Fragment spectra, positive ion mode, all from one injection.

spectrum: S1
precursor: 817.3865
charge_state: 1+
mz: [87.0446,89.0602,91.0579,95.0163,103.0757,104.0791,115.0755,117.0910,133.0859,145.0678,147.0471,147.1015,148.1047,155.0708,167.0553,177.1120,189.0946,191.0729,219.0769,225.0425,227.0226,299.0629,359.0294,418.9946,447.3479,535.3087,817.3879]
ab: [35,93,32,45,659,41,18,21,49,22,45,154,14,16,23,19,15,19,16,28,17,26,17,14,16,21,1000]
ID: By mass alone: 89.0602 C4H9O2+, 87.0446 C4H7O2+. RT 9.2 min.

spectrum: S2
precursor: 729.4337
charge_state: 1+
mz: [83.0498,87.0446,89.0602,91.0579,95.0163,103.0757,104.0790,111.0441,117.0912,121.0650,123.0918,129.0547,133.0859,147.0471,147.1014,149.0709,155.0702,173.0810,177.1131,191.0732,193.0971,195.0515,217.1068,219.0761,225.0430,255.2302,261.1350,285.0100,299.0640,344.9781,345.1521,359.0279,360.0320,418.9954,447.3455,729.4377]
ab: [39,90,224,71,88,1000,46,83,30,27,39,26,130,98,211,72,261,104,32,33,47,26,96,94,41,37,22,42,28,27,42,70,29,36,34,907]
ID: By mass alone: 89.0602 C4H9O2+, 87.0446 C4H7O2+. RT 7.6 min.

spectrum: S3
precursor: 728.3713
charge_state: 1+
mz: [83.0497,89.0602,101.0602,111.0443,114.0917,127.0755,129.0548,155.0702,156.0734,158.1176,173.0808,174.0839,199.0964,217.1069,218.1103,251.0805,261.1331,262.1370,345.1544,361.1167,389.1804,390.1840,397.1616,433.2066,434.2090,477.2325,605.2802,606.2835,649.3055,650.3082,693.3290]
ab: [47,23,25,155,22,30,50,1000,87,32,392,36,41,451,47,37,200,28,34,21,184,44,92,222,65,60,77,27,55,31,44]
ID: Ion formula probably C32H58NO17+. (p = 0.56). RT 4.2 min.
Ranked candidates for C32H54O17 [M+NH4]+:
O=C(CCCCC(=O)OCCOCCOC(=O)CCCCC(=O)OCCOCCOC(=O)CCCCC(=O)OCCOCCO)OCCO (in silico), p=19%
not listed, p=81%
Fragment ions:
649.3055 C30H49O15+ loss of C2H9NO2
477.2325 C22H37O11+
433.2066 C20H33O10+
397.1616 C30H21O+
389.1804 C18H29O9+
261.1331 C12H21O6+
217.1069 C10H17O5+
199.0964 C10H15O4+
129.0548 C6H9O3+
111.0443 C6H7O2+
83.0497 C5H7O+

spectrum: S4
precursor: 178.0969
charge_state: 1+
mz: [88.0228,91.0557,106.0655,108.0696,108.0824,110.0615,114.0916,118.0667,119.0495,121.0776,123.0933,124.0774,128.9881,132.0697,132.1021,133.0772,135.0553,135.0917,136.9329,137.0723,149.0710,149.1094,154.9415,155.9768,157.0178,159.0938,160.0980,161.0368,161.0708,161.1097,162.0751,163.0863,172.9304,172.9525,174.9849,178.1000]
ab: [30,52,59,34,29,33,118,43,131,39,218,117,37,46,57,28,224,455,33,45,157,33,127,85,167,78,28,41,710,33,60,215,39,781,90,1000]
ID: Neutral losses: NH3 to 161.0708, HNCO to 135.0917. By mass alone: 124.0774 C7H10NO+, 123.0933 C7H11N2+, 106.0655 C7H8N+. RT 0.5 min.

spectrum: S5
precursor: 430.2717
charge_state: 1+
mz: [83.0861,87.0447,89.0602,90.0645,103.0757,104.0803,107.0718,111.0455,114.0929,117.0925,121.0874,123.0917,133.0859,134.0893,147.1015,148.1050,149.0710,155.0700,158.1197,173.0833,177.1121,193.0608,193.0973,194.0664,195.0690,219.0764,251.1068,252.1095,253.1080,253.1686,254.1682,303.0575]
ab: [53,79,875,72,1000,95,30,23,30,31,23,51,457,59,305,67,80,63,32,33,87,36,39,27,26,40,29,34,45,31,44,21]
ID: [M+H]+ of C19H40O10; best candidate, uncertain: nonaethylene glycol monomethyl ether, COCCOCCOCCOCCOCCOCCOCCOCCOCCO. Class: Organooxygen compounds. The selected precursor is its M+1 isotope peak. (p = 0.67). RT 3.9 min.

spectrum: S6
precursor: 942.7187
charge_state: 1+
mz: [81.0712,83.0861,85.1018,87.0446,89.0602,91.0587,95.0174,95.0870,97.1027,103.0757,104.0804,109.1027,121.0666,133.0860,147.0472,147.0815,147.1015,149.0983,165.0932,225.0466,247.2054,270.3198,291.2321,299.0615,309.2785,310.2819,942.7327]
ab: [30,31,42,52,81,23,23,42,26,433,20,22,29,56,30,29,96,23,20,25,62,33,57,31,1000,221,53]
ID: By mass alone: 89.0602 C4H9O2+, 87.0446 C4H7O2+. RT 10.6 min.

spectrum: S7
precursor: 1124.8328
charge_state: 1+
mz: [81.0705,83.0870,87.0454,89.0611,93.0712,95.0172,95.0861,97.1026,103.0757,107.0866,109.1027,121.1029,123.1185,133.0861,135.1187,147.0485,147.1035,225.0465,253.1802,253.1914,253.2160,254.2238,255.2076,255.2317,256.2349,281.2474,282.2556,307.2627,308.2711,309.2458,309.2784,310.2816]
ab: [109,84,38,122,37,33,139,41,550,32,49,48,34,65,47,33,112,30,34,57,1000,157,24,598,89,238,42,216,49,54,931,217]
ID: By mass alone: 95.0861 C7H11+, 89.0611 C4H9O2+, 83.0870 C6H11+, 81.0705 C6H9+. RT 10.5 min.

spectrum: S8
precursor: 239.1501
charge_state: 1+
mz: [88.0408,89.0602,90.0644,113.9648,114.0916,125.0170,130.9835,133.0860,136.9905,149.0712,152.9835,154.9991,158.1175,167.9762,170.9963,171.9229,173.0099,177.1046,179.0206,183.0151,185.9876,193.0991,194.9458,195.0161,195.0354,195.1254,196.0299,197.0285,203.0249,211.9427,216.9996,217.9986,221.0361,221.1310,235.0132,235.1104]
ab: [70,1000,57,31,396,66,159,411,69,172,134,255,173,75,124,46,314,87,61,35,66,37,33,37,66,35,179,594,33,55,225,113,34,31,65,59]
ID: Ion C10H23O6+, likely [M+H]+ of C10H22O6; structure open. Some main peaks are unassigned, so the spectrum may be mixed. RT 0.7 min.

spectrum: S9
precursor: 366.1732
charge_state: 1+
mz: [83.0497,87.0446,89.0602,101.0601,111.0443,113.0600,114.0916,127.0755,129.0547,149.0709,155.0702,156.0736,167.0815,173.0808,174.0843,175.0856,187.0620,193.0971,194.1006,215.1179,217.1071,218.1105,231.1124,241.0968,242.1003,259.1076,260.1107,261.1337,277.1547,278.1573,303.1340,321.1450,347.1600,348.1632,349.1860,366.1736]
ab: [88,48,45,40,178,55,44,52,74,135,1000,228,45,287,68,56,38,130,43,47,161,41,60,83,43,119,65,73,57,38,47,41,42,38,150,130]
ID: Ion formula probably C18H25N2O6+. The selected precursor is its M+1 isotope peak. (p = 0.68). RT 3.1 min.

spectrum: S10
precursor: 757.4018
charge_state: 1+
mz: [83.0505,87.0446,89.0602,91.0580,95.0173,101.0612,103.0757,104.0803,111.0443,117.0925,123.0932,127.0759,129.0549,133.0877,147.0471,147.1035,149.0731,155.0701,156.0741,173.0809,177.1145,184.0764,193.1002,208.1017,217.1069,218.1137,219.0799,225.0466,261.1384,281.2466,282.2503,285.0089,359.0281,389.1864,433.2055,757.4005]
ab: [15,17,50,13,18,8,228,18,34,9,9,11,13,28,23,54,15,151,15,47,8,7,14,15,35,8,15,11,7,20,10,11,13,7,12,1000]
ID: By mass alone: 89.0602 C4H9O2+, 87.0446 C4H7O2+, 83.0505 C5H7O+. RT 7.5 min.

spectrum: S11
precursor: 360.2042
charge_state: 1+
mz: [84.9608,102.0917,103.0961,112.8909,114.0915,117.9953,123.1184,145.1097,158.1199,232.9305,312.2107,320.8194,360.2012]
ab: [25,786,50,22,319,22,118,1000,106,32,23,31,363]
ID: Ion formula probably C17H30NO7+. A better scan would help confirm this. (p = 0.70). RT 1.2 min.
Fragment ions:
360.2012 precursor
123.1184 C9H15+
114.0915 C6H12NO+
102.0917 C5H12NO+

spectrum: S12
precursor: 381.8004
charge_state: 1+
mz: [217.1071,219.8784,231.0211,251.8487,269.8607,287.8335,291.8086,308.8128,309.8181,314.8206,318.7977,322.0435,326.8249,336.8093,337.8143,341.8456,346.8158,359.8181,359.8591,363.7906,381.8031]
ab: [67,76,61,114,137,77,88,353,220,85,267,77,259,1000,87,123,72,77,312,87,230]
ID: Likely inorganic or metal-containing ion. (p = 0.80). RT 11.3 min.

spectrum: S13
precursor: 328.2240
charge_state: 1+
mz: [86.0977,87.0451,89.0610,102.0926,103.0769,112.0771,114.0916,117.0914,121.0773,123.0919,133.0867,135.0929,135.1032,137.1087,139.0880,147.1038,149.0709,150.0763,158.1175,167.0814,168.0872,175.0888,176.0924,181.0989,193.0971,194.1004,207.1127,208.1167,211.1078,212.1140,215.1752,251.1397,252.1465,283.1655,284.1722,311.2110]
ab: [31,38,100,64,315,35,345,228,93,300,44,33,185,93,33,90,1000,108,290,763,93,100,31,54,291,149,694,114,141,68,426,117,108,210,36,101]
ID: Ion formula probably C16H30N3O4+. The call may need more than this one scan. (p = 0.63). RT 2.3 min.
Fragment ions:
283.1655 C14H23N2O4+ loss of C2H7N
251.1397 C13H19N2O3+ loss of C3H11NO
215.1752 C11H23N2O2+
211.1078 C10H15N2O3+
181.0989 C9H13N2O2+
167.0814 C8H11N2O2+
158.1175 C8H16NO2+
149.0709 C8H9N2O+
137.1087 C8H13N2+
135.1032 C6H15O3+
123.0919 C7H11N2+
121.0773 C7H9N2+
117.0914 C6H13O2+
114.0916 C6H12NO+
103.0769 C5H11O2+
102.0926 C5H12NO+

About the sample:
Source: Homo sapiens
Mass spectrometer: Q Exactive
Study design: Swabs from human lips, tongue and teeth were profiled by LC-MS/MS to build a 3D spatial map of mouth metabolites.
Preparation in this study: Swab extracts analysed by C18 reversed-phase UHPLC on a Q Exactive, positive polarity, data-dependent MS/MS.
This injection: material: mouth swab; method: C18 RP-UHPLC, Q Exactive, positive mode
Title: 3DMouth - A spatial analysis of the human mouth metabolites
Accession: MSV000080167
